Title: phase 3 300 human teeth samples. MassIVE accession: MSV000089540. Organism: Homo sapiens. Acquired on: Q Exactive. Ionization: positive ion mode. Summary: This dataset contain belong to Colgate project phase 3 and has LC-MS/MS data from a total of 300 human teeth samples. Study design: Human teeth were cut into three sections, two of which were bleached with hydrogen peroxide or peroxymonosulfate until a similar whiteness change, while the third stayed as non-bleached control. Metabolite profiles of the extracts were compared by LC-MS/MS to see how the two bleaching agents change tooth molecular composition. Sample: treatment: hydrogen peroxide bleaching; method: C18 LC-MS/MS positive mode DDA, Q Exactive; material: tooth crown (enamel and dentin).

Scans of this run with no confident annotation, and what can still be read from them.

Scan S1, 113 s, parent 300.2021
strong (>30%): 89.0599 [C4H9O2+ (piece *CCOCCO)] 133.0863 [C6H13O3+ (piece *CCOCCOCCO)]
medium (5-30%): 86.0966 115.0866 177.1128 197.1293 283.1755 [C12H27O7+ (NH3 lost)]
weak (<5%): 70.0657 75.0557 84.0447 84.0808 87.0442 90.0633 98.0602 116.0707 126.0552 129.0660 134.0897 195.1236 225.1236
Result: Likely Hexaethylene glycol, OCCOCCOCCOCCOCCOCCO (C12H26O7, [M+NH4]+). (p = 0.71).
Candidates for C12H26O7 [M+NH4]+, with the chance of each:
Hexaethylene glycol, OCCOCCOCCOCCOCCOCCO, p=71%
something else, p=29%

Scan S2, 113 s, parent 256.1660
strong (>30%): 70.0655 [C4H8N+ (C8H14N2O3 lost)] 86.0603 [C4H8NO+ (C8H14N2O2 lost)] 115.0869 [C5H11N2O+ (C7H11NO2 lost)]
medium (5-30%): 68.0498 [C4H6N+ (C8H16N2O3 lost)] 72.0812 [C4H10N+ (C8H12N2O3 lost)] 84.0810 [C5H10N+ (C7H12N2O3 lost)] 86.0967 [C5H12N+ (C7H10N2O3 lost)] 89.0598 105.0341 [C7H5O+ (C5H17N3O2 lost)] 112.0760 [C6H10NO+ (C6H12N2O2 lost)] 114.0916 [C6H12NO+ (C6H10N2O2 lost)] 129.1025 [C6H13N2O+ (C6H9NO2 lost)] 133.0862 140.0709 [C7H10NO2+ (C5H12N2O lost)] 143.0815 [C6H11N2O2+ (C6H11NO lost)] 143.1185 [C7H15N2O+ (C5H7NO2 lost)] 149.0596 [C9H9O2+ (C3H13N3O lost)] 154.0863 [C8H12NO2+ (C4H10N2O lost)] 171.0769 [C7H11N2O3+ (C5H11N lost)] 189.1155 197.1292 [C10H17N2O2+ (C2H5NO lost)] 211.1445 [C11H19N2O2+ (CH3NO lost)]
weak (<5%): 82.0652 97.0759 98.0605 98.0964 [C6H12N+ (C6H10N2O3 lost)] 101.0603 111.0809 140.1080 141.0664 [C6H9N2O2+ (C6H13NO lost)] 142.0865 143.0720 166.0483 168.1028 211.1081 236.2509
Result: Best ion formula, uncertain: C12H22N3O3+. (p = 0.82)

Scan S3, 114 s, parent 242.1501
strong (>30%): 86.0966 [C5H12N+ (C6H8N2O3 lost)] 197.1290 [C10H17N2O2+ (CH3NO lost)]
medium (5-30%): 70.0655 [C4H8N+ (C7H12N2O3 lost)] 84.0446 [C4H6NO+ (C7H14N2O2 lost)] 129.0661 [C5H9N2O2+ (C6H11NO lost)] 141.0663 [C6H9N2O2+ (C5H11NO lost)] 225.1241 [C11H17N2O3+ (NH3 lost)]
weak (<5%): 72.0812 129.1026 131.1185 140.1075 152.1078 198.1326 225.1021
Result: [M+H]+ of C11H19N3O3; a weak lead is CC(C)CC1NC(=O)C(CCC(N)=O)NC1=O or something close to it. (p = 0.51).
Candidates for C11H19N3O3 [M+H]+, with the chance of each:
CC(C)CC1NC(=O)C(CCC(N)=O)NC1=O, p=51%
CC(C)CC(NC(=O)C1CCC(=O)N1)C(N)=O, p=14%
something else, p=35%

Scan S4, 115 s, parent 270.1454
strong (>30%): 86.0966 [C5H12N+ (C7H8N2O4 lost)] 112.0395 [C5H6NO2+ (C7H14N2O2 lost)] 129.1026 [C6H13N2O+ (C6H7NO3 lost)] 225.1235 [C11H17N2O3+ (CH3NO lost)]
medium (5-30%): 70.0657 [C4H8N+] 72.0811 [C4H10N+ (C8H10N2O4 lost)] 114.0552 [C5H8NO2+ (C7H12N2O2 lost)] 140.0346 [C6H6NO3+ (C6H14N2O lost)] 147.0557 [C8H7N2O+ (C4H13NO3 lost)]
weak (<5%): 84.0448 84.0810 [C5H10N+ (C7H10N2O4 lost)] 86.0600 [C4H8NO+ (C8H12N2O3 lost)] 87.0999 108.0811 113.0715 127.0871 [C6H11N2O+ (C6H9NO3 lost)] 130.0506 139.0867 140.0706 148.0589 157.1333 165.1019 197.1305 207.1130 211.1428 226.1263 253.0972
Result: Best ion formula, uncertain: C12H20N3O4+. (p = 0.59)

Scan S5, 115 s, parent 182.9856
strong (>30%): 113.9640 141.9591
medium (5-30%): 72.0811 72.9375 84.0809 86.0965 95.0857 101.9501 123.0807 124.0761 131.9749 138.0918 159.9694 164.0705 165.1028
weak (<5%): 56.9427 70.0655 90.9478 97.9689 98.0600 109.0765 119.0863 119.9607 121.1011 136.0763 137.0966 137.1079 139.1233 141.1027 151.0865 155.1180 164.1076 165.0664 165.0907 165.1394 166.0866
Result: Likely iron adduct ion: FeC5H7N2O2+. (p = 0.70)

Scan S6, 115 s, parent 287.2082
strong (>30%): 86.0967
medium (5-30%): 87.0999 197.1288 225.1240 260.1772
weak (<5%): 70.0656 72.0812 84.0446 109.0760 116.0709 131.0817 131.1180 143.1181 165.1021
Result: By mass alone: 86.0967 C5H12N+. Commonly read as 86.0967 (leucine or isoleucine immonium), though other structures fit. Ranked ion formulas (unconfirmed): C13H27N4O3+ (score 0.18, explains 72%).

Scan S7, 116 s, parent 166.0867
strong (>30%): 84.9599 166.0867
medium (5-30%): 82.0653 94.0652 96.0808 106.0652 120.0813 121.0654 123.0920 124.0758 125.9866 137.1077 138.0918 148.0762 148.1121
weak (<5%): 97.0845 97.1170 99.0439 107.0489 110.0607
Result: Likely formula C9H11NO2 ([M+H]+, ion C9H12NO2+).

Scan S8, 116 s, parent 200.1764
strong (>30%): 70.0654 [C4H8N+ (C6H14N2O lost)] 72.0812 [C4H10N+ (C6H12N2O lost)] 86.0601 [C4H8NO+ (C6H14N2 lost)] 86.0966 [C5H12N+ (C5H10N2O lost)] 95.0855 [C7H11+ (C3H11N3O lost)] 97.0650 [C6H9O+ (C4H13N3 lost)] 100.0758 [C5H10NO+ (C5H12N2 lost)] 123.0806 128.1072 [C7H14NO+ (C3H8N2 lost)] 128.9512 130.9670 148.9775 182.1180
medium (5-30%): 58.0656 [C3H8N+ (C7H14N2O lost)] 84.0809 [C5H10N+ (C5H12N2O lost)] 85.0653 [C5H9O+ (C5H13N3 lost)] 95.0492 [C6H7O+ (C4H15N3 lost)] 113.0600 114.0923 [C6H12NO+ (C4H10N2 lost)] 115.0873 [C5H11N2O+ (C5H11N lost)] 126.0915 [C7H12NO+ (C3H10N2 lost)] 140.0719 140.1071 [C8H14NO+ (C2H8N2 lost)] 142.1233 [C8H16NO+ (C2H6N2 lost)] 154.0857 155.1182 [C8H15N2O+ (C2H7N lost)] 156.1751 157.1348 [C8H17N2O+ (C2H5N lost)] 158.0968 158.9486 165.0914 168.1024 176.9599 183.1515
Result: Best ion formula, uncertain: C10H22N3O+. (p = 0.52)

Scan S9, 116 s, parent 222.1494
strong (>30%): 70.0655 [C4H8N+ (C9H12O2 lost)] 86.0967 [C5H12N+ (C8H8O2 lost)] 181.1339 207.1132
medium (5-30%): 71.0688 72.0810 [C4H10N+ (C9H10O2 lost)] 80.0140 [C4H2NO+ (C9H18O lost)] 84.0447 [C4H6NO+ (C9H14O lost)] 111.0560 112.0397 [C5H6NO2+ (C8H14 lost)] 129.0664 150.0920 [C9H12NO+ (C4H8O lost)] 150.9644 164.1068 [C10H14NO+ (C3H6O lost)] 165.1023 179.1182 184.9357 195.1481 197.1292 206.1179 [C12H16NO2+ (CH4 lost)] 207.1494
Result: Ion formula C13H20NO2+; adduct and structure open. A better scan would help confirm this. (p = 0.97)

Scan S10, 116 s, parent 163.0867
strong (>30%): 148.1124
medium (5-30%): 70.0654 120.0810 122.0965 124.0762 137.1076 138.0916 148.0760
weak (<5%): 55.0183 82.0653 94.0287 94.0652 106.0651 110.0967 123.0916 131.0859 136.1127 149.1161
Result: Ion formula C9H11N2O+; adduct and structure open. A better scan would help confirm this. Some main peaks are unassigned, so the spectrum may be mixed.

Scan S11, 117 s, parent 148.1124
strong (>30%): 105.0338 148.1124 [precursor]
medium (5-30%): 91.0538 [C7H7+ (C3H7N lost)] 108.0807 [C7H10N+ (C3H4 lost)] 120.0814 [C8H10N+ (C2H4 lost)] 122.0603 131.0857 [C10H11+ (NH3 lost)]
weak (<5%): 79.0542 [C6H7+ (C4H7N lost)] 93.0700 [C7H9+ (C3H5N lost)] 95.0490 103.0541 [C8H7+ (C2H7N lost)] 105.9625 106.0653 [C7H8N+ (C3H6 lost)] 107.0606 119.0728 [C8H9N+•] 132.0808 [C9H10N+ (CH4 lost)] 138.0572 144.0488 146.0959
Result: Ion formula C10H14N+; adduct and structure open. (p = 0.93)

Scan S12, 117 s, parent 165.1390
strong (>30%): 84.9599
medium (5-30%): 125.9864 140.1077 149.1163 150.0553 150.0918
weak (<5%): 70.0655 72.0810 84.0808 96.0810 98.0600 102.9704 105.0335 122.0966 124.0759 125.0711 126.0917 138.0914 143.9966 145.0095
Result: Ion formula C10H17N2+; adduct and structure open. A better scan would help confirm this. Some main peaks are unassigned, so the spectrum may be mixed.

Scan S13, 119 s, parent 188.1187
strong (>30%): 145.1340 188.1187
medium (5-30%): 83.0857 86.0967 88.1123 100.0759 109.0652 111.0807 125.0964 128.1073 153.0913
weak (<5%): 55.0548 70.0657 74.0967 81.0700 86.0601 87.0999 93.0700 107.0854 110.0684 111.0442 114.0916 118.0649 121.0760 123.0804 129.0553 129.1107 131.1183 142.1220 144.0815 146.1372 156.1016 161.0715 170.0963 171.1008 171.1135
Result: By mass alone: 144.0815 C10H10N+, 125.0964 C8H13O+, 123.0804 C8H11O+, 111.0807 C7H11O+, 109.0652 C7H9O+, 107.0854 C8H11+, 93.0700 C7H9+, 88.1123 C5H14N+, 86.0967 C5H12N+, 83.0857 C6H11+, 81.0700 C6H9+, 74.0967 C4H12N+, 70.0657 C4H8N+, 55.0548 C4H7+. Commonly read as 86.0967 (leucine or isoleucine immonium), though other structures fit.

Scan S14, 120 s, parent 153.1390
strong (>30%): 58.0657 [C3H8N+ (C6H9N lost)]
medium (5-30%): 67.0547 [C5H7+ (C4H10N2 lost)] 70.0656 [C4H8N+ (C5H9N lost)] 72.0811 [C4H10N+ (C5H7N lost)] 86.0600 86.0967 [C5H12N+ (C4H5N lost)] 95.0493 95.0855 [C7H11+ (C2H6N2 lost)] 96.0810 [C6H10N+ (C3H7N lost)] 97.0650 108.0809 [C7H10N+ (C2H7N lost)] 109.0650 109.1014 [C8H13+ (CH4N2 lost)] 110.0964 [C7H12N+ (C2H5N lost)] 111.0808 125.0601 127.1234 [C7H15N2+ (C2H2 lost)] 128.1076 136.0762 137.0793 137.0961 138.0925
weak (<5%): 55.0548 57.0134 59.0688 71.0496 81.0701 84.0811 [C5H10N+ (C4H7N lost)] 85.0651 93.0699 111.0443 112.0761 113.9642 124.0760 126.0908 149.9628
Result: Best ion formula, uncertain: C9H17N2+. (p = 0.84)

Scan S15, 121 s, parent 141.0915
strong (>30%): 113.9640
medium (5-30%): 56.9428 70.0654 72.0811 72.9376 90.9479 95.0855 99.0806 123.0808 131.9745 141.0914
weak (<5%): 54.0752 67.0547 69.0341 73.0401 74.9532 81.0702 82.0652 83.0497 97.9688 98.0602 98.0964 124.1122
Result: Likely formula C8H12O2 ([M+H]+, ion C8H13O2+). Some main peaks are unassigned, so the spectrum may be mixed.

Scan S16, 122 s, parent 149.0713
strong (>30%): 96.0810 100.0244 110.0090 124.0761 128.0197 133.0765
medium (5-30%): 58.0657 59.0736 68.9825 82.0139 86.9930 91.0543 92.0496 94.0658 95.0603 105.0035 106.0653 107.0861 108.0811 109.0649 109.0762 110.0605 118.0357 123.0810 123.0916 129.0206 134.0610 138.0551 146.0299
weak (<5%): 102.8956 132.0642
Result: Ion formula C8H9N2O+; adduct and structure open. A better scan would help confirm this. Some main peaks are unassigned, so the spectrum may be mixed.
